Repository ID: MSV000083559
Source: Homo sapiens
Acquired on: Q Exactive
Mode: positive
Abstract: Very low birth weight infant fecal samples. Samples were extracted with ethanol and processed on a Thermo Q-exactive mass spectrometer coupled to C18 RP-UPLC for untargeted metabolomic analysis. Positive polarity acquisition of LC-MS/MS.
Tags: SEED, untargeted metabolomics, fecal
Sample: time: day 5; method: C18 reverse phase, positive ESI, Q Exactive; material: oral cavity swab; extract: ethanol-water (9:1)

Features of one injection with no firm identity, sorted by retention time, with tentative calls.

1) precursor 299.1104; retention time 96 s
87.044 (33, C4H7O2+), 89.060 (19, C4H9O2+), 95.049 (19, C6H7O+), 99.044 (23, C5H7O2+), 109.065 (15, C7H9O+), 123.042 (38, C5H8NaO2+), 123.081 (10), 167.070 (13, C9H11O3+), 169.050 (14, C8H9O4+), 170.058 (16, C8H10O4+•), 239.126 (40), 263.091 (12), 281.137 (28), 299.110 (100, C12H20NaO7+ precursor)
Call: Best ion formula, uncertain: C12H20NaO7+. This spectrum alone may not be enough to confirm it. Estimated probability 0.71.
Possible structures for C12H20O7 [M+Na]+ (probability): Triethyl citrate, CCOC(=O)CC(O)(CC(=O)OCC)C(=O)OCC 0.51; CCOC(=O)C(O)C1CCC(C(O)C(=O)OCC)O1 0.03; not listed 0.46

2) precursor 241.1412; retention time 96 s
95.049 (19, C6H7O+), 99.044 (27, C5H7O2+), 109.065 (12, C7H9O+), 123.080 (13), 135.080 (11, C9H11O+), 153.091 (10, C9H13O2+ (C2H9NaO2 lost)), 165.091 (15), 177.091 (11), 181.086 (16), 201.021 (12), 217.038 (13), 223.097 (10), 223.132 (9), 241.141 (100, C11H22NaO4+ precursor)
Call: Ion C11H22NaO4+, likely [M+Na]+ of C11H22O4; structure open. This ion alone may not settle the call. Estimated probability 0.86.

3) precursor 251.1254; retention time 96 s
69.070 (3, C5H9+), 97.065 (1, C6H9O+), 115.075 (1, C6H11O2+), 125.060 (3, C7H9O2+), 132.081 (1), 143.070 (12, C7H11O3+), 161.081 (4, C7H13O4+ (C5H7Na lost)), 199.097 (1, C10H15O4+ (C2H5Na lost)), 206.118 (3), 217.107 (16), 251.125 (100, C12H20NaO4+ precursor)
Call: Best ion formula, uncertain: C12H20NaO4+. Estimated probability 0.59.

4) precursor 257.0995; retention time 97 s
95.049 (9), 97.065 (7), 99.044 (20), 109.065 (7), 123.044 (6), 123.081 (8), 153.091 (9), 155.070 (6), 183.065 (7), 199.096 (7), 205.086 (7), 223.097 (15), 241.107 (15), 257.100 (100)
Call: By mass alone: 99.044 C5H7O2+, 97.065 C6H9O+, 95.049 C6H7O+.

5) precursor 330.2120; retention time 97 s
87.044 (100, C4H7O2+), 95.049 (9, C6H7O+), 97.065 (6, C6H9O+), 99.044 (8, C5H7O2+), 107.085 (6, C8H11+), 109.065 (6, C7H9O+), 125.060 (7, C7H9O2+), 131.070 (6, C6H11O3+), 175.097 (26, C8H15O4+), 185.081 (7), 194.058 (12), 197.081 (14), 209.081 (8), 221.081 (11)
Call: Best ion formula, uncertain: C13H32NO8+. This ion alone may not settle the call. Estimated probability 0.76.

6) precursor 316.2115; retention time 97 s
81.034 (7, C5H5O+), 102.091 (100, C5H12NO+), 123.117 (20, C9H15+), 167.070 (11, C9H11O3+), 178.063 (8), 182.058 (10), 185.081 (9, C9H13O4+), 194.058 (39), 197.081 (26), 209.081 (27), 251.091 (7), 263.091 (16), 281.102 (8), 316.212 (37, C16H30NO5+ precursor)
Call: Ion C16H30NO5+, likely [M+H]+ of C16H29NO5; structure open. A better scan would help confirm this. Estimated probability 0.91.
Possible structures for C16H29NO5 [M+H]+ (probability): COC(=O)CCC(=O)OCCN1C(C)(C)CC(O)CC1(C)C 0.40; C=C(CC(=O)OC)OOCCN1C(C)(C)CC(O)CC1(C)C 0.04; not listed 0.56

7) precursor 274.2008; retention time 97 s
95.049 (83, C6H7O+), 99.044 (69, C5H7O2+), 109.065 (38, C7H9O+), 123.081 (31), 127.076 (33, C7H11O2+), 139.039 (45, C7H7O3+), 153.091 (100), 179.070 (52), 179.107 (30, C11H15O2+ (C3H13NO2 lost)), 211.133 (47, C12H19O3+ (C2H9NO lost)), 221.118 (28), 239.092 (35), 239.128 (33), 274.201 (66, C14H28NO4+ precursor)
Call: Best ion formula, uncertain: C14H28NO4+. A better scan would help confirm this. Estimated probability 0.77.

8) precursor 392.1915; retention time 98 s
85.029 (5, C4H5O2+), 107.049 (11, C7H7O+), 135.081 (6, C9H11O+), 149.024 (7, C8H5O3+), 163.076 (36, C10H11O2+), 164.079 (4), 167.070 (70, C9H11O3+), 168.074 (6), 195.102 (35, C11H15O3+), 196.105 (4), 213.112 (100, C11H17O4+), 214.116 (12), 315.087 (3), 347.168 (2)
Call: [M+NH4]+ of C17H26O9; a weak lead is Dihydrosyringin, COc1cc(CCCO)cc(OC)c1OC1OC(CO)C(O)C(O)C1O or something close to it. Likely class: Organooxygen compounds. Estimated probability 0.62.
Possible structures for C17H26O9 [M+NH4]+ (probability): Dihydrosyringin, COc1cc(CCCO)cc(OC)c1OC1OC(CO)C(O)C(O)C1O 0.62; not listed 0.38

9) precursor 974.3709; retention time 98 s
97.028 (5, C5H5O2+), 115.039 (10, C5H7O3+), 133.050 (8, C5H9O4+), 153.055 (8, C8H9O3+), 167.070 (4, C9H11O3+), 185.081 (100, C9H13O4+), 186.084 (7), 194.057 (6), 197.081 (6, C10H13O4+), 209.081 (22, C11H13O4+), 227.092 (16, C11H15O5+), 251.091 (4, C13H15O5+), 263.091 (5, C14H15O5+), 281.102 (17, C14H17O6+)
Call: Best ion formula, uncertain: C40H64NO26+. Estimated probability 0.67.

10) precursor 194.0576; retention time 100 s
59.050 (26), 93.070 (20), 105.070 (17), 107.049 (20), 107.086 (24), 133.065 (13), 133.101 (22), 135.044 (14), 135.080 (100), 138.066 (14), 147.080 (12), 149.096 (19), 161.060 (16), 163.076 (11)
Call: By mass alone: 138.066 C6H8N3O+, 59.050 C3H7O+.

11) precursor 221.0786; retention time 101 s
87.044 (5, C4H7O2+), 95.049 (3, C6H7O+), 133.101 (5), 135.080 (3, C9H11O+ (CH3NaO3 lost)), 136.112 (8), 139.075 (3, C8H11O2+ (C2H3NaO2 lost)), 161.096 (6), 163.076 (4, C10H11O2+ (H3NaO2 lost)), 175.075 (4), 175.112 (3), 179.071 (4, C10H11O3+ (H3NaO lost)), 179.107 (3), 203.106 (4), 221.079 (100, C10H14NaO4+ precursor)
Call: Ion C10H14NaO4+, likely [M+Na]+ of C10H14O4; structure open. A better scan would help confirm this. Estimated probability 0.73.

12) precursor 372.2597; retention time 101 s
87.044 (7, C4H7O2+), 89.060 (100, C4H9O2+), 90.063 (5), 99.044 (4, C5H7O2+), 103.039 (26, C4H7O3+), 133.086 (83, C6H13O3+), 134.089 (6), 177.112 (24, C8H17O4+), 221.139 (4), 239.149 (4, C10H23O6+), 283.176 (4, C12H27O7+ (C4H11NO lost)), 327.201 (61, C14H31O8+ (C2H7N lost)), 328.205 (12), 372.261 (7, C16H38NO8+ precursor)
Call: Ion C16H38NO8+, likely [M+NH4]+ of C16H34O8; structure open. Estimated probability 0.81.
Possible structures for C16H34O8 [M+NH4]+ (probability): CCOCCOCCOCCOCCOCCOCCOCCO 0.13; not listed 0.87

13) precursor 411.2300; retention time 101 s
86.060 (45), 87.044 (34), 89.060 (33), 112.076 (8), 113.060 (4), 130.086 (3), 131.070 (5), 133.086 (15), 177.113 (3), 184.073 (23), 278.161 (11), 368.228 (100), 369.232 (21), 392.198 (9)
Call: By mass alone: 133.086 C6H13O3+, 131.070 C6H11O3+, 112.076 C6H10NO+, 89.060 C4H9O2+, 87.044 C4H7O2+, 86.060 C4H8NO+. Commonly read as 133.086 (polyethylene glycol unit), 89.060 (polyethylene glycol unit), though other structures fit.

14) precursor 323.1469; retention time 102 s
95.049 (1, C6H7O+), 99.044 (2, C5H7O2+), 123.081 (4), 151.076 (9, C9H11O2+), 169.086 (2, C9H13O3+), 179.070 (7, C10H11O3+), 215.092 (2, C10H15O5+), 223.094 (2, C10H16NaO4+), 271.118 (19, C13H19O6+ (C2H5Na lost)), 273.028 (2), 289.128 (4), 291.039 (2), 305.136 (4, C15H22NaO5+ (H2O lost)), 323.146 (100, C15H24NaO6+ precursor)
Call: Best ion formula, uncertain: C15H24NaO6+. Estimated probability 0.63.

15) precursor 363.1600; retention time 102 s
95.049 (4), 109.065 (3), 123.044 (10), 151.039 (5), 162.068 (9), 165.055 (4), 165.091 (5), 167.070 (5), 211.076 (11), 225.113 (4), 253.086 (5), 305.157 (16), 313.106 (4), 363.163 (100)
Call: Probably not a sample metabolite as such: calcium adduct ion, CaC16H32O4Cl+. Estimated probability 0.52.
